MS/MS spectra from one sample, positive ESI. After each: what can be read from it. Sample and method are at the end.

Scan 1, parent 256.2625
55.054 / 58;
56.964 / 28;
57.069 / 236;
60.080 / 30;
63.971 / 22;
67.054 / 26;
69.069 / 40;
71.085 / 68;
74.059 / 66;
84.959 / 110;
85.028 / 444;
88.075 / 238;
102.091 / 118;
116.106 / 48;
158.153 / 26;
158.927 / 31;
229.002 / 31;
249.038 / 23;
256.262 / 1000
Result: Ion formula C16H34NO+; adduct and structure open. Estimated probability 1.00. Retention time: 4.5 min.

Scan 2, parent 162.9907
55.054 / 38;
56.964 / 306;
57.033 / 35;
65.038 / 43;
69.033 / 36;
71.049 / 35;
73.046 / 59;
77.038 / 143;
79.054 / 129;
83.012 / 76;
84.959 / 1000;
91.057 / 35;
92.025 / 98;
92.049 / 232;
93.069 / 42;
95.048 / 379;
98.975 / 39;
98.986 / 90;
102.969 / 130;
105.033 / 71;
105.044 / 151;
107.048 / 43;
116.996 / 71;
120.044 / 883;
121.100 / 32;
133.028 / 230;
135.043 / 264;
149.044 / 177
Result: Probably not a sample metabolite as such: calcium adduct ion, CaC3H7O5+. Estimated probability 0.51. Retention time: 4.5 min.

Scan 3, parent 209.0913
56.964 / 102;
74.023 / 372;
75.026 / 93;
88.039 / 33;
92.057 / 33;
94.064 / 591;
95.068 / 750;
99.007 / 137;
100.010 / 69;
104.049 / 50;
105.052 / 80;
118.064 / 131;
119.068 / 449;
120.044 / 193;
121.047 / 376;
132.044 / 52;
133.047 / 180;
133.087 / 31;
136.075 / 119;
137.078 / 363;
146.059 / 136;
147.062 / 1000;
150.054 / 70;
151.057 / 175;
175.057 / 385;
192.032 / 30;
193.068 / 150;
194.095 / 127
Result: Peaks explained: 120.044 C7H6NO+, 99.007 C4H3O3+, 94.064 C6H8N+, 74.023 C2H4NO2+. Ion formula C10H13N2O3+; adduct and structure open. Some main peaks are unassigned, so the spectrum may be mixed. Retention time: 4.5 min.

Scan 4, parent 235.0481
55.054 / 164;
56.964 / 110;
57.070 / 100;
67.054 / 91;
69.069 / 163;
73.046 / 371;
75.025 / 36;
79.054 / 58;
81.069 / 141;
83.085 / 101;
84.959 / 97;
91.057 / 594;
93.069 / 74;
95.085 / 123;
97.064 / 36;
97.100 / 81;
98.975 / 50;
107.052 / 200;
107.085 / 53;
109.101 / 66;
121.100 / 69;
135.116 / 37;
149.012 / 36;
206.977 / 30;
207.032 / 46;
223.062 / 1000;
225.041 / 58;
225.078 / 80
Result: Likely metal adduct ion. Estimated probability 0.92. Retention time: 4.5 min.

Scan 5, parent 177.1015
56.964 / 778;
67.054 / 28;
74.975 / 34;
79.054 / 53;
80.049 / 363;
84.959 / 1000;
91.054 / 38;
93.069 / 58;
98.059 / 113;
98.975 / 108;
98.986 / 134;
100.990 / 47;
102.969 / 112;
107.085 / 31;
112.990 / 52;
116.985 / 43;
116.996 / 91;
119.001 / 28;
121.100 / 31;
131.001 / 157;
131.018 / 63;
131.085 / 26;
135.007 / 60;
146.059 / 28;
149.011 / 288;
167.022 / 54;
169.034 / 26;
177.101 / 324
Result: Ion formula C10H13N2O+; adduct and structure open. Some main peaks are unassigned, so the spectrum may be mixed. Retention time: 4.5 min.

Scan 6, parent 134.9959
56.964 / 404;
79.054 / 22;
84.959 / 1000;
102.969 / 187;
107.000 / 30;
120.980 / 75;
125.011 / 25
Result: Probably not a sample metabolite as such: calcium adduct ion, CaC2H7O4+. Estimated probability 0.78. Retention time: 4.5 min.

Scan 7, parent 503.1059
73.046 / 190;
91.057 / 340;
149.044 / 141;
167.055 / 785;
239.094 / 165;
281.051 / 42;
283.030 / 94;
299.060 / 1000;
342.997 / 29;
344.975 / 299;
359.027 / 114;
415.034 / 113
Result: Likely siloxane background ion. Estimated probability 0.95. Retention time: 4.5 min.

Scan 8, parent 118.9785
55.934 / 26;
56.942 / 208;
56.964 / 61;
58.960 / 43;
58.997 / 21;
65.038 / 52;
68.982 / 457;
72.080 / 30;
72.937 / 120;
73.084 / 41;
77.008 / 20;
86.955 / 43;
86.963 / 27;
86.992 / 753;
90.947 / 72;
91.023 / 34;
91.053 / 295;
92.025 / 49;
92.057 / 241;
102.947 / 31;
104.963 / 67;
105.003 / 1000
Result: Probably not a sample metabolite as such: iron adduct ion, FeC2H7O2+. A better scan would help confirm this. Estimated probability 0.95. Retention time: 4.5 min.

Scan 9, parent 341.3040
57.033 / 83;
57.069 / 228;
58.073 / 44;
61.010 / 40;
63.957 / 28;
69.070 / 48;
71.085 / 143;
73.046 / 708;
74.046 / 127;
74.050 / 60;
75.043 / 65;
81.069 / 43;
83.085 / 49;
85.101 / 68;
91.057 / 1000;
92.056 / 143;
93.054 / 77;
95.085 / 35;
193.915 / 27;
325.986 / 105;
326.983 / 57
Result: Ion formula C21H41O3+; adduct and structure open. A better scan would help confirm this. Some main peaks are unassigned, so the spectrum may be mixed. Retention time: 4.5 min.

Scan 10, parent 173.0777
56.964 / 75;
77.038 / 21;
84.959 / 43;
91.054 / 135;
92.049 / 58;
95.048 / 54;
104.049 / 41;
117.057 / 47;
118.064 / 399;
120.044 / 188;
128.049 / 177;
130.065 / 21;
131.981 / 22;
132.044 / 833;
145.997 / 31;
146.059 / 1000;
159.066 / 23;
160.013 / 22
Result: Ion formula probably C6H14NaO4+. Another ion of the same compound would help confirm this. Some main peaks are unassigned, so the spectrum may be mixed. Retention time: 4.5 min.

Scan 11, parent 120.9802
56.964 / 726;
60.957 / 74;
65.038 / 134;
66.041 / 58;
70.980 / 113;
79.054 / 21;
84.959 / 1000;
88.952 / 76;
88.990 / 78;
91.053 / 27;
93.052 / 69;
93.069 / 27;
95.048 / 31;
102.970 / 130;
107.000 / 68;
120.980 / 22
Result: Probably not a sample metabolite as such: calcium adduct ion, CaCH5O4+. Estimated probability 0.56. Retention time: 4.5 min.

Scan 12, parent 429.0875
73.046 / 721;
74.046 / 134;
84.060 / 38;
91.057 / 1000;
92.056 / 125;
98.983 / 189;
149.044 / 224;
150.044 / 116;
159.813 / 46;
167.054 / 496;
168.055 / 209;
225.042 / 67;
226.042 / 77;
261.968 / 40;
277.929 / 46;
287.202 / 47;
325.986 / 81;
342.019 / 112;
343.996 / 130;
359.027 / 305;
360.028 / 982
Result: Likely siloxane background ion. A better scan would help confirm this. Estimated probability 0.93. Retention time: 4.5 min.

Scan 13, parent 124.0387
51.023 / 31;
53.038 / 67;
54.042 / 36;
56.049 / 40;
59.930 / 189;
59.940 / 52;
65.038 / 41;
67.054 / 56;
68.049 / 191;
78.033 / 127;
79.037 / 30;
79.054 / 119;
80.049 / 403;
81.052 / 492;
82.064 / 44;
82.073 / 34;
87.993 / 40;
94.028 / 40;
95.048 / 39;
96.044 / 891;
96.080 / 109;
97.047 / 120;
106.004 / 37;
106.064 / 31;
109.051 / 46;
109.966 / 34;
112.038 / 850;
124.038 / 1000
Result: Fragments: 96.044 C5H6NO+, 80.049 C5H6N+, 68.049 C4H6N+. C6H6NO2+; most likely C6H5NO2 as [M+H]+. No structure assigned. Estimated probability 0.81. Retention time: 4.5 min.

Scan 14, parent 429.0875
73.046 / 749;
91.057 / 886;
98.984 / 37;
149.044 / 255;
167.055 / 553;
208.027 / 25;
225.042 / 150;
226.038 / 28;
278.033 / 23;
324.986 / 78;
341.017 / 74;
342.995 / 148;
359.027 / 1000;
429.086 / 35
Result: Likely siloxane background ion. Estimated probability 0.95. Retention time: 4.5 min.

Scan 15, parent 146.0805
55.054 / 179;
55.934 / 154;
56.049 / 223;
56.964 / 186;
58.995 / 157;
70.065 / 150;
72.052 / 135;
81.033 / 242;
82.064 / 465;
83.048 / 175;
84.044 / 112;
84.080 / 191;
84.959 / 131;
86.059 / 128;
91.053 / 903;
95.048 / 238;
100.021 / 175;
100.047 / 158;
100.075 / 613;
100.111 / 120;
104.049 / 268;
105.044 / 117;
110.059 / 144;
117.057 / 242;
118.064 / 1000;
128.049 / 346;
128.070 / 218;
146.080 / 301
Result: Ion formula probably C6H12NO3+. Retention time: 4.5 min.

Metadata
Organism or sample type: Homo sapiens
MS platform: Orbitrap Fusion Lumos
Run details: material: plasma (NIST RM 8231 suite); method: C18 HSS T3, positive mode; extract: cold ethanol protein precipitation; group: suite 2 material B
Project: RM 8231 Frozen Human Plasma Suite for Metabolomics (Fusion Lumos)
